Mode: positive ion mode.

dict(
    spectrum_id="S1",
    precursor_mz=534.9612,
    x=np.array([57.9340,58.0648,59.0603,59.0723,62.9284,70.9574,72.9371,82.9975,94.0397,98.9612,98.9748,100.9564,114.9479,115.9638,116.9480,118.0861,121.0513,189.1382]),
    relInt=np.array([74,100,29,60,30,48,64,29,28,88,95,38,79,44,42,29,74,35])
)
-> Fragments with one fitting formula: 118.0861 C5H12NO2+, 94.0397 C4H4N3+, 59.0603 C2H7N2+, 58.0648 C3H8N+. Observed at 22.4 min.

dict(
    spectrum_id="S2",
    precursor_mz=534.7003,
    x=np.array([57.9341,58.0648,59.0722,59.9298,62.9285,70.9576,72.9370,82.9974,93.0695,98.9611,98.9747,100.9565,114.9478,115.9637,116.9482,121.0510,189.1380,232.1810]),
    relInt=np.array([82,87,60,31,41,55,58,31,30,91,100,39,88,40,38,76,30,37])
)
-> Likely inorganic or metal-containing ion. Observed at 22.4 min.

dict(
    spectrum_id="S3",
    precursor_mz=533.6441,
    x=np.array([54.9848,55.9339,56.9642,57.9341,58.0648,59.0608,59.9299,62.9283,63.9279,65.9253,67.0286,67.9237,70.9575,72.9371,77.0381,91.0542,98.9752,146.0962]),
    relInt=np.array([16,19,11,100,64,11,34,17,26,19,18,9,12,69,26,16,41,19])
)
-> Fragments with one fitting formula: 91.0542 C7H7+, 59.0608 C2H7N2+, 58.0648 C3H8N+. Observed at 22.4 min.

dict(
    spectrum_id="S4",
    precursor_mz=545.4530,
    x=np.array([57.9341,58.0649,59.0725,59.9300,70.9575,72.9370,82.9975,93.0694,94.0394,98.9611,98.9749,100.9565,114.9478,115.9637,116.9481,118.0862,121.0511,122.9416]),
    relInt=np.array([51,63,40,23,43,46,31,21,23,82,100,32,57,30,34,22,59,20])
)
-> Fragments with one fitting formula: 118.0862 C5H12NO2+, 58.0649 C3H8N+. Observed at 22.4 min.

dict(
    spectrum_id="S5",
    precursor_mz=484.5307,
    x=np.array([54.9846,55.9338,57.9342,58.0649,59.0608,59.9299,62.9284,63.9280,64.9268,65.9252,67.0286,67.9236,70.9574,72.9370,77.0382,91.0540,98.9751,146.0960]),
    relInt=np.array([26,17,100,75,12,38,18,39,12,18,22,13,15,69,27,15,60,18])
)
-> Fragments with one fitting formula: 91.0540 C7H7+, 77.0382 C6H5+, 59.0608 C2H7N2+, 58.0649 C3H8N+. Observed at 22.4 min.

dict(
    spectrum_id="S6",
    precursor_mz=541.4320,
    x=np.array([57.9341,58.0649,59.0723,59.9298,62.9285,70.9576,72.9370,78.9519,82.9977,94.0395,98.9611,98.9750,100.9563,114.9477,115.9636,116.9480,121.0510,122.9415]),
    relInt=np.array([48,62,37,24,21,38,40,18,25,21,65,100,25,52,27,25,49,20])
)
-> Fragments with one fitting formula: 58.0649 C3H8N+. Observed at 22.5 min.

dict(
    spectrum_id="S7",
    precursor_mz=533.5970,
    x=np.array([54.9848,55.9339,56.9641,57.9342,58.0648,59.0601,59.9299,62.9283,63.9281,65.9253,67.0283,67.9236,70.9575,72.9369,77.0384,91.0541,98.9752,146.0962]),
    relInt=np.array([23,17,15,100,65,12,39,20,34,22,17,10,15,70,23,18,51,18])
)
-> Fragments with one fitting formula: 91.0541 C7H7+, 77.0384 C6H5+, 59.0601 C2H7N2+, 58.0648 C3H8N+. Observed at 22.5 min.

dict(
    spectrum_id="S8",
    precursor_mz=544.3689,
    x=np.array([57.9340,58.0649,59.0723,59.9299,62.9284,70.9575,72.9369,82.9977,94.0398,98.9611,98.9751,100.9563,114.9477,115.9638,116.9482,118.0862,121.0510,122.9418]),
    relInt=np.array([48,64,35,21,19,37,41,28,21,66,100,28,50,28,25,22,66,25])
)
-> Fragments with one fitting formula: 118.0862 C5H12NO2+, 94.0398 C4H4N3+, 58.0649 C3H8N+. Observed at 22.5 min.

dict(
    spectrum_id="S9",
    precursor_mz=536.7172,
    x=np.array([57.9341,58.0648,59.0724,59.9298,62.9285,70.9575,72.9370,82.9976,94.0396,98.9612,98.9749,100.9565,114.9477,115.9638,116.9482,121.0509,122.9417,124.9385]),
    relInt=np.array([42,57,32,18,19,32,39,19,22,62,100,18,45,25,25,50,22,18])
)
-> Likely inorganic or metal-containing ion. Observed at 22.5 min.

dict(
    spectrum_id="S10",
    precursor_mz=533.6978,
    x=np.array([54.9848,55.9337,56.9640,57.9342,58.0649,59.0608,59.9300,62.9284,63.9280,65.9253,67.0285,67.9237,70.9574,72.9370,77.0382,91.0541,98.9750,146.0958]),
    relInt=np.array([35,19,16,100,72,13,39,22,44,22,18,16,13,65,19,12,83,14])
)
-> Likely inorganic or metal-containing ion. Observed at 22.5 min.

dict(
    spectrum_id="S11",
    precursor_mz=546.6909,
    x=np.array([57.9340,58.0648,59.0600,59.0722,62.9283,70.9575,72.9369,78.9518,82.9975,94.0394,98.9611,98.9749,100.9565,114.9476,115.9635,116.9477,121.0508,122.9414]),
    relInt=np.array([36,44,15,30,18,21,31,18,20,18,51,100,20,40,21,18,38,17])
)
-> Likely inorganic or metal-containing ion. Observed at 22.5 min.

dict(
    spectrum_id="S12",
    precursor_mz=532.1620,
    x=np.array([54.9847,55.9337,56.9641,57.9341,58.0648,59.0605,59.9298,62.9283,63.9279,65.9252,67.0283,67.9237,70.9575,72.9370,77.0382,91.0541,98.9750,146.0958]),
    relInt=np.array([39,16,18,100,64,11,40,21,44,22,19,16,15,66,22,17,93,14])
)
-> Fragments with one fitting formula: 91.0541 C7H7+, 77.0382 C6H5+, 59.0605 C2H7N2+, 58.0648 C3H8N+. Observed at 22.5 min.

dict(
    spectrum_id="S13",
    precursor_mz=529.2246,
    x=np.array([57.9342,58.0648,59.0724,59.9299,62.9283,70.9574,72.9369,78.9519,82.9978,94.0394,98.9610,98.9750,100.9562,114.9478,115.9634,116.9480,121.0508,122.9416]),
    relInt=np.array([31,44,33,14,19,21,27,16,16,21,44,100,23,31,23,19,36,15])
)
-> Fragments with one fitting formula: 58.0648 C3H8N+. Observed at 22.5 min.

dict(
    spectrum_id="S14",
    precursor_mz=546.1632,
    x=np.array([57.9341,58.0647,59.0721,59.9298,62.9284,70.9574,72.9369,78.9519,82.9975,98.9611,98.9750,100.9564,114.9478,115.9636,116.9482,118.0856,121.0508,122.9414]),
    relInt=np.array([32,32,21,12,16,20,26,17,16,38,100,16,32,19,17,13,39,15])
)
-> Fragments with one fitting formula: 58.0647 C3H8N+. Observed at 22.5 min.

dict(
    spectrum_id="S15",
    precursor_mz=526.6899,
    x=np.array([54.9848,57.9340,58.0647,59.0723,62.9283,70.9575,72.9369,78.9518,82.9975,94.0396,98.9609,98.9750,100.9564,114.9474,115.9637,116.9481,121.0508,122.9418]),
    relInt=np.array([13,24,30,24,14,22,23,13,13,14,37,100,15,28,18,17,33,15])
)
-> Likely inorganic or metal-containing ion. Observed at 22.5 min.

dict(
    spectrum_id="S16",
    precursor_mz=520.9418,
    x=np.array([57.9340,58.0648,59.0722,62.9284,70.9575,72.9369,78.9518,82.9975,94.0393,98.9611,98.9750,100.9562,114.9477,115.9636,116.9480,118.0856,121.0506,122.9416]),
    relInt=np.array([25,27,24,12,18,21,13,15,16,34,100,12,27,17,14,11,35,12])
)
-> Likely inorganic or metal-containing ion. Observed at 22.6 min.

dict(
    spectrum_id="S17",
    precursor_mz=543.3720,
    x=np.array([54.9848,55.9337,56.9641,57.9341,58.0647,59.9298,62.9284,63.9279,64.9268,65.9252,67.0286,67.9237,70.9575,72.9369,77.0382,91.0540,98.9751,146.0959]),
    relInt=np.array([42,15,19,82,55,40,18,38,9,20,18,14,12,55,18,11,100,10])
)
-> Fragments with one fitting formula: 91.0540 C7H7+, 77.0382 C6H5+, 58.0647 C3H8N+. Observed at 22.6 min.

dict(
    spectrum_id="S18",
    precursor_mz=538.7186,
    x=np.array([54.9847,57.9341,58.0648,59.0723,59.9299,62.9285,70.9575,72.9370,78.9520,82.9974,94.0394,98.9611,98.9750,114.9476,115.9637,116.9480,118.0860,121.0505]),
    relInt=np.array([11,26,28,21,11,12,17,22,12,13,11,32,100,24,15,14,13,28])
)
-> Likely inorganic or metal-containing ion. Observed at 22.6 min.

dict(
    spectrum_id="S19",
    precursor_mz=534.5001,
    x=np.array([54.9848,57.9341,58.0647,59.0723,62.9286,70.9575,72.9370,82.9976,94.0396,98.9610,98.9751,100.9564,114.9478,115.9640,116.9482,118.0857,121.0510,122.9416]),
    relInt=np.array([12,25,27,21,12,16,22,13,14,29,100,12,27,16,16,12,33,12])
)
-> Likely inorganic or metal-containing ion. Observed at 22.6 min.

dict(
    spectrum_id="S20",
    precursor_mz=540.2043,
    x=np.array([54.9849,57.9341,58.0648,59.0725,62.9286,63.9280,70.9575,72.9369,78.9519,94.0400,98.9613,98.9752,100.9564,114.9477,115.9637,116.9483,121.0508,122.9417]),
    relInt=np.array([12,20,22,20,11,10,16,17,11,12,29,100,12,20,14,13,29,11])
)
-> Fragments with one fitting formula: 94.0400 C4H4N3+, 58.0648 C3H8N+. Observed at 22.6 min.

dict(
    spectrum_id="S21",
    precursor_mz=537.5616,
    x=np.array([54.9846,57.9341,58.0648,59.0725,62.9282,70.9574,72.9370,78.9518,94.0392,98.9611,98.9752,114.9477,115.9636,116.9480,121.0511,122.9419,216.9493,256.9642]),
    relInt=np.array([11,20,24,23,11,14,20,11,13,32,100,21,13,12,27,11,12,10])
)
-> Likely inorganic or metal-containing ion. Observed at 22.6 min.

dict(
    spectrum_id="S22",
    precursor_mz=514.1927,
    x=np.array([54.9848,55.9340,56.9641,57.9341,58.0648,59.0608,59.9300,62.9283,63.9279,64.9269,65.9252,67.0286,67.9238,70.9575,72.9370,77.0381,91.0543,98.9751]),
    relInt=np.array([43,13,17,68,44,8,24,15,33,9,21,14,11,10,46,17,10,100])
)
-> Fragments with one fitting formula: 91.0543 C7H7+, 59.0608 C2H7N2+, 58.0648 C3H8N+. Observed at 22.6 min.

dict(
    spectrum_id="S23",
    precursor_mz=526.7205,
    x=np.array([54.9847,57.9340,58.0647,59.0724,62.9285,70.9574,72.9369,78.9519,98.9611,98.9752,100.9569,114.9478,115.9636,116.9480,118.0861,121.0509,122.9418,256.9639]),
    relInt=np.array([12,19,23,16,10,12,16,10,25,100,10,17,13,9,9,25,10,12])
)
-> Likely inorganic or metal-containing ion. Observed at 22.6 min.

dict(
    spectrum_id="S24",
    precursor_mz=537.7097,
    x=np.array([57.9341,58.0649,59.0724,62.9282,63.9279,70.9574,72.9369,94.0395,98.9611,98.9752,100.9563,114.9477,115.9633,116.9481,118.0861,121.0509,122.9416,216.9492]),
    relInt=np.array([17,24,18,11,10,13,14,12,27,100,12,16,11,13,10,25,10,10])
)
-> Likely inorganic or metal-containing ion. Observed at 22.6 min.

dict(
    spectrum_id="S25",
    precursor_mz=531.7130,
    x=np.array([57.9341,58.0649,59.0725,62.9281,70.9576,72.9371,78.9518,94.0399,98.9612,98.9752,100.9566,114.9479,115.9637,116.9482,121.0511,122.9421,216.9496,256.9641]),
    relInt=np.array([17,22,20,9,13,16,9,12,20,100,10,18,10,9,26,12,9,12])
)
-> Likely inorganic or metal-containing ion. Observed at 22.7 min.

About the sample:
Species named by the depositors: Water
Method: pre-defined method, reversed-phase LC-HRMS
Material: drinking water passive sampler extract
Keywords: Network
